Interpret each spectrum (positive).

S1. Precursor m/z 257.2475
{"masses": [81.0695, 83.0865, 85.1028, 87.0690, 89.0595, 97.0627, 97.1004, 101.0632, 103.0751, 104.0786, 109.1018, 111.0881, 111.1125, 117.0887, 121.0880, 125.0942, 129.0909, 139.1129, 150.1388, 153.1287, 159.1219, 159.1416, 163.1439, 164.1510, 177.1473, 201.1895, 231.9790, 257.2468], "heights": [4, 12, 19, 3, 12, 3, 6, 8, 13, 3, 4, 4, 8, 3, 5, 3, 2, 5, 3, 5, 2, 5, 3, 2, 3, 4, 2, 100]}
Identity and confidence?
Composition C16H33O2+; not identified further. Observed at 446 s.

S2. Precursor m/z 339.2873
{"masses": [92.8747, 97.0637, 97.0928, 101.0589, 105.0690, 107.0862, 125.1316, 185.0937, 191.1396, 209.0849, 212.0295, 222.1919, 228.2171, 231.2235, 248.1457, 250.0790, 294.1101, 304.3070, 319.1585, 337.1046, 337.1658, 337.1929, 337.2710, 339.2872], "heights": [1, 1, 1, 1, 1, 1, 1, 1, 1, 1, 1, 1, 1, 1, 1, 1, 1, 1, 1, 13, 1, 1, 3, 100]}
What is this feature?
Tentative composition C21H39O3+. This scan alone may not settle the call. Observed at 445 s.

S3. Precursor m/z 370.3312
{"masses": [81.0696, 86.0970, 109.1013, 132.0794, 132.1018, 133.1035, 173.1252, 309.0874, 324.3293, 353.3353, 370.3287], "heights": [5, 82, 4, 9, 100, 12, 4, 4, 4, 4, 29], "ann": ["C6H9+", "C5H12N+", "C8H13+", "", "C6H14NO2+", "", "", "", "", "", "C22H44NO3+ precursor"]}
Best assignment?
Composition C22H44NO3+; not identified further. This scan alone may not settle the call. Estimated probability 0.96. Observed at 444 s.

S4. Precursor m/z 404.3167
{"masses": [120.0810, 121.0842, 166.0867, 167.0898, 404.3133], "heights": [92, 8, 100, 12, 14], "ann": ["C8H10N+", "", "C9H12NO2+", "", "C25H42NO3+ precursor"]}
What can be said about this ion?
Likely Phe-C16:0, CCCCCCCCCCCCCCCC(=O)NC(Cc1ccccc1)C(=O)O or a close isomer (C25H41NO3, [M+H]+). Estimated probability 0.89. Observed at 445 s.
Chance of each structure for C25H41NO3 [M+H]+: Phe-C16:0, CCCCCCCCCCCCCCCC(=O)NC(Cc1ccccc1)C(=O)O: 0.89; none of these: 0.11

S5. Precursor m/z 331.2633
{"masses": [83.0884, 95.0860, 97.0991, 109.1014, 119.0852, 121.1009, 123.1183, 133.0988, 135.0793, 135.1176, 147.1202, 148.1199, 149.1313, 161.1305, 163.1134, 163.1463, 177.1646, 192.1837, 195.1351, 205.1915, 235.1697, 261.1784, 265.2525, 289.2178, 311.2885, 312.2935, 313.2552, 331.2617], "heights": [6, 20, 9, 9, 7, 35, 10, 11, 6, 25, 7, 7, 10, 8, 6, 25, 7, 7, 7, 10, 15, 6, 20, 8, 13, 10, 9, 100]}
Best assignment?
Composition C22H35O2+; not identified further. Observed at 446 s.

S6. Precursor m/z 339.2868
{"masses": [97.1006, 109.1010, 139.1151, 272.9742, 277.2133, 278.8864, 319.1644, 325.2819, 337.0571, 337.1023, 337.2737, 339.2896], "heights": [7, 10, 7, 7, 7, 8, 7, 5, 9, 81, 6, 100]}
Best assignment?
Tentative composition C21H39O3+. This scan alone may not settle the call. Observed at 442 s.

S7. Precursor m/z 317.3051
{"masses": [75.0440, 76.0473, 85.1039, 93.0548, 95.0602, 99.1175, 111.1180, 112.1221, 113.1314, 127.1462, 142.1698, 149.0596, 194.1308, 225.2574, 281.2556, 283.1730, 300.3033], "heights": [99, 7, 11, 100, 11, 7, 6, 7, 27, 6, 9, 19, 7, 9, 6, 5, 6], "ann": ["C3H7O2+", "", "", "C3H9O3+", "", "C7H15+", "", "", "C8H17+", "", "", "", "", "C16H33+ (loss of C3H8O3)", "", "", ""]}
Which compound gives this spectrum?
A weak lead: MG O-16:0, C19H40O3, [M+H]+. Estimated probability 0.56. Observed at 445 s.

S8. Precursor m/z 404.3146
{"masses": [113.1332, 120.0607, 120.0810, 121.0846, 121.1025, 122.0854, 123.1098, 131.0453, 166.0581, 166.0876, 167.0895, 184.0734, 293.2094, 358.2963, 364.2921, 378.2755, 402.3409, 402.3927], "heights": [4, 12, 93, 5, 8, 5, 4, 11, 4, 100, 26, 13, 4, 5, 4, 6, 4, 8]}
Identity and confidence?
Composition C25H42NO3+; not identified further. This scan alone may not settle the call. Observed at 443 s.

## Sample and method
Organism or sample type: Homo sapiens
Mass spectrometer: impact
Study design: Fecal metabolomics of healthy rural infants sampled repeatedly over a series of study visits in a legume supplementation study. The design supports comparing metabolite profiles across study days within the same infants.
Time: day 6
Material: feces
Clinical group: healthy
Method: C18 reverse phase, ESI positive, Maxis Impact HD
Extract: ethanol-water (9:1)
Study: Malawi Legume Study
